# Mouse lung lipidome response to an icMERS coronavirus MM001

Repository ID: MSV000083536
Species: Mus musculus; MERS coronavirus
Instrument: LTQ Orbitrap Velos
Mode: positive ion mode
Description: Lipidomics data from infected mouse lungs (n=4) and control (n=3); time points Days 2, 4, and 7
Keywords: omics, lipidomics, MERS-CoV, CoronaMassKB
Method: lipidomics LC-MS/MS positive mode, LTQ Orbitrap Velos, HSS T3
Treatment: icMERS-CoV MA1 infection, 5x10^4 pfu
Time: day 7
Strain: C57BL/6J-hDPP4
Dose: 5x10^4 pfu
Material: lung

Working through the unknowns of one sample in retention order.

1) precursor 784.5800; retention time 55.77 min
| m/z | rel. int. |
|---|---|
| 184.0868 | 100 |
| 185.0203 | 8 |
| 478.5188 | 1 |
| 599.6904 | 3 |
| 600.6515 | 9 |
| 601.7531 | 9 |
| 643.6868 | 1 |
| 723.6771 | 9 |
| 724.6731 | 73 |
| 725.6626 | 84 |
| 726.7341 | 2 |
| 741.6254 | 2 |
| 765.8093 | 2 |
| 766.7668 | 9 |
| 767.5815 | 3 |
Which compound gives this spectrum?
Best ion formula, uncertain: C42H84NNaO8P+. This ion alone may not settle the call. Much of the strong signal is not assigned to this ion.

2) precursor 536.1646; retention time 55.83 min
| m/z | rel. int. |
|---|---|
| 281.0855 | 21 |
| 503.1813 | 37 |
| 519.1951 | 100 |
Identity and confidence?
Likely siloxane background ion. A better scan would help confirm this. (p = 0.93)

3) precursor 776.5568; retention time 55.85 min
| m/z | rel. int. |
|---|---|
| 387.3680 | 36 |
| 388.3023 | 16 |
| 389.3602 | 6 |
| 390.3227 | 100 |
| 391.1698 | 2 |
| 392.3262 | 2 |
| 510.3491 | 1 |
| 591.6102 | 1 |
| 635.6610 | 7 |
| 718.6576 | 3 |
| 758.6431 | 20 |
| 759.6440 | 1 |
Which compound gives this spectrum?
Best ion formula, uncertain: C45H79NO7P+.

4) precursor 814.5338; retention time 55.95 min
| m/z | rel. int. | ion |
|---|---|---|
| 95.0858 | 1 |  |
| 120.9661 | 26 |  |
| 131.0853 | 1 |  |
| 145.9976 | 3 |  |
| 146.9816 | 3 |  |
| 164.0082 | 37 | C2H8NNaO4P+ |
| 184.0732 | 8 |  |
| 341.3051 | 1 |  |
| 443.2529 | 5 |  |
| 461.2640 | 2 |  |
| 487.2212 | 5 | C25H37NaO6P+ |
| 573.4841 | 2 |  |
| 651.5336 | 31 |  |
| 673.5160 | 100 | C43H70NaO4+ |
| 691.5261 | 5 |  |
| 697.4765 | 1 |  |
| 756.5465 | 1 |  |
| 771.4926 | 11 | C43H73NaO8P+ (C2H5N lost) |
| 814.5303 | 2 | C45H78NNaO8P+ (precursor) |
Which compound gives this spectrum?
Best ion formula, uncertain: C45H78NNaO8P+. (p = 0.82)

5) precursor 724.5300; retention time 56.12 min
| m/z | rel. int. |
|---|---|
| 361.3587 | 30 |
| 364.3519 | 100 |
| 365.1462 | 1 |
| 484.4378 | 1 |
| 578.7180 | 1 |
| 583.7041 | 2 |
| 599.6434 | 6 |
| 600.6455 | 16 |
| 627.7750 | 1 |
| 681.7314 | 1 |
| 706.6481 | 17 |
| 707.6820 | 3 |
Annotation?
Composition C41H75NO7P+; not identified further. A better scan would help confirm this. Much of the strong signal is not assigned to this ion.

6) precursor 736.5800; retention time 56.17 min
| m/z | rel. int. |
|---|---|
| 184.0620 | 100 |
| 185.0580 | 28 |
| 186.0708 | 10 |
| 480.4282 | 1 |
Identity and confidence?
Best ion formula, uncertain: C40H83NO8P+. A better scan would help confirm this.

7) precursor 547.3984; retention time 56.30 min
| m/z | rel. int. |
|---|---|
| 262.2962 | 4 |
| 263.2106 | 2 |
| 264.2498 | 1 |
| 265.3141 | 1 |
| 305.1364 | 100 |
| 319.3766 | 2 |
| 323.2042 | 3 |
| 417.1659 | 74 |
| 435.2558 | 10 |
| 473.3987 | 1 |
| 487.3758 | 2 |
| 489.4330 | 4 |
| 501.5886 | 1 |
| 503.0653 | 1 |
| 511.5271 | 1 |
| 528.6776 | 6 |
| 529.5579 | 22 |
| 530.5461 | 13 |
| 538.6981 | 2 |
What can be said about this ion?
Best ion formula, uncertain: C33H55O6+.

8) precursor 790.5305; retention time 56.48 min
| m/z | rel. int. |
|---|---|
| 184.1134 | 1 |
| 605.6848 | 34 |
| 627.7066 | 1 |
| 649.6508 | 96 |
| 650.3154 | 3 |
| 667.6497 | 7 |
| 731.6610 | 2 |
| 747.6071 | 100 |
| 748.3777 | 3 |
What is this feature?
Best ion formula, uncertain: C43H78NNaO8P+. A better scan would help confirm this. Much of the strong signal is not assigned to this ion.

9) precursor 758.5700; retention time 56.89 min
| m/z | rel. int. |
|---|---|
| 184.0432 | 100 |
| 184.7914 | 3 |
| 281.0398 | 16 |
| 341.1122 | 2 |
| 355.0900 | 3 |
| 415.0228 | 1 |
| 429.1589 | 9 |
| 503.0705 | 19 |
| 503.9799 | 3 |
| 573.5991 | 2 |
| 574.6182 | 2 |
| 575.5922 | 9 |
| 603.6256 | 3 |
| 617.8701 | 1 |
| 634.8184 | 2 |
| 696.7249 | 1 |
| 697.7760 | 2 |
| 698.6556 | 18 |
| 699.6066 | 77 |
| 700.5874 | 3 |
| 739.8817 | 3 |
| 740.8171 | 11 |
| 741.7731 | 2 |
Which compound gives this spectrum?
Best ion formula, uncertain: C42H81NO8P+.

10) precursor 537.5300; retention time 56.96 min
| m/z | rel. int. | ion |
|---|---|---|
| 149.0446 | 1 |  |
| 281.0500 | 1 |  |
| 281.2953 | 44 | C18H37N2+ |
| 282.0506 | 1 |  |
| 282.2791 | 100 | C18H36NO+ |
| 299.0627 | 2 |  |
| 299.3057 | 89 | C18H39N2O+ |
| 300.0613 | 2 |  |
| 416.0370 | 2 |  |
| 519.5244 | 2 |  |
| 537.5360 | 11 | C34H69N2O2+ (precursor) |
What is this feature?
[M+H]+ of C34H68N2O2; probably N-[2-(hexadecanoylamino)ethyl]hexadecanamide, CCCCCCCCCCCCCCCC(=O)NCCNC(=O)CCCCCCCCCCCCCCC or a near isomer. Likely class: Fatty Acyls. (p = 0.72).
Ranked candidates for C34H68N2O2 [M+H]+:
N-[2-(hexadecanoylamino)ethyl]hexadecanamide, CCCCCCCCCCCCCCCC(=O)NCCNC(=O)CCCCCCCCCCCCCCC, p=72%
2-hexyl-N-[2-(2-hexyldecanoylamino)ethyl]decanamide, CCCCCCCCC(CCCCCC)C(=O)NCCNC(=O)C(CCCCCC)CCCCCCCC, p=4%
something else, p=24%

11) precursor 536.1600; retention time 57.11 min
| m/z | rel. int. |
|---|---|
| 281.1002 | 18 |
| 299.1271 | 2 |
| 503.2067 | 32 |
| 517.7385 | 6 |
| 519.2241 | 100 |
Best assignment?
Likely siloxane background ion. A better scan would help confirm this. (p = 0.93)

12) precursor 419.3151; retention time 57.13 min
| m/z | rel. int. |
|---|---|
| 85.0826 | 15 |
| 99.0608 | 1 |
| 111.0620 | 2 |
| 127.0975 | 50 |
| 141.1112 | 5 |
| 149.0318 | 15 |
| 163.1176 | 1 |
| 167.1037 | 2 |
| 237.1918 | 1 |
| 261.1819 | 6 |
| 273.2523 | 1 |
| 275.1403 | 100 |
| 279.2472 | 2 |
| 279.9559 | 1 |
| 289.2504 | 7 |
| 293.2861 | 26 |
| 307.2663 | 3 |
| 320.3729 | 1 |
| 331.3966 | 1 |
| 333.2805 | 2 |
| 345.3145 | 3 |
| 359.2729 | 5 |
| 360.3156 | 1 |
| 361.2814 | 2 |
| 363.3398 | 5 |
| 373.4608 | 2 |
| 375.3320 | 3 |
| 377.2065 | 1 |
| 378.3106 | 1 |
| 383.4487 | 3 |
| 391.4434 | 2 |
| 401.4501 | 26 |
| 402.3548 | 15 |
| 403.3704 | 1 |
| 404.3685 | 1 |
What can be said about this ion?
Best ion formula, uncertain: C26H43O4+. Much of the strong signal is not assigned to this ion.

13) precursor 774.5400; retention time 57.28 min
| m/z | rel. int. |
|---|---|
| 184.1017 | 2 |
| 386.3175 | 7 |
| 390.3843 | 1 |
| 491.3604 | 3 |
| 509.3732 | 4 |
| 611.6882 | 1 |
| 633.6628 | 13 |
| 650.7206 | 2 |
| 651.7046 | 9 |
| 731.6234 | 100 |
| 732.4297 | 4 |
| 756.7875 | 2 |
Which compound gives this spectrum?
Best ion formula, uncertain: C40H82KNO8P+. This ion alone may not settle the call. Much of the strong signal is not assigned to this ion.

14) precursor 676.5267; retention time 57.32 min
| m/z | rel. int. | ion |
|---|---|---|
| 313.3387 | 19 |  |
| 364.3590 | 100 | C24H46NO+ |
| 392.4370 | 1 |  |
| 658.6828 | 17 |  |
Identity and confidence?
Best ion formula, uncertain: C37H75NO7P+. (p = 0.65)

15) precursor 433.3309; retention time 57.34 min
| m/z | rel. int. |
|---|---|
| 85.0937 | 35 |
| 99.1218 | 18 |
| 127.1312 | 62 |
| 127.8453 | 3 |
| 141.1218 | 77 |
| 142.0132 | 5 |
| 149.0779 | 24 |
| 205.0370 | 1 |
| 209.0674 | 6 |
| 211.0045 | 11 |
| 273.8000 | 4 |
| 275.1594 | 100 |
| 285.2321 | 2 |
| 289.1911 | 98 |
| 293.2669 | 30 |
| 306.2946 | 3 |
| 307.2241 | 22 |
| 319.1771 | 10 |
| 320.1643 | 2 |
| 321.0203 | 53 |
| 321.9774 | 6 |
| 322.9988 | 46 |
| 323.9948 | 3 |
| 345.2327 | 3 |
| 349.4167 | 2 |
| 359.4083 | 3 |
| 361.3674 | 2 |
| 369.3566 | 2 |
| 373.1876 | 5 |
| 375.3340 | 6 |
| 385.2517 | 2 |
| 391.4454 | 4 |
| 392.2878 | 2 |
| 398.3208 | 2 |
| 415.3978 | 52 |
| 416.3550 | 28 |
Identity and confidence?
Best ion formula, uncertain: C27H45O4+. Much of the strong signal is not assigned to this ion.
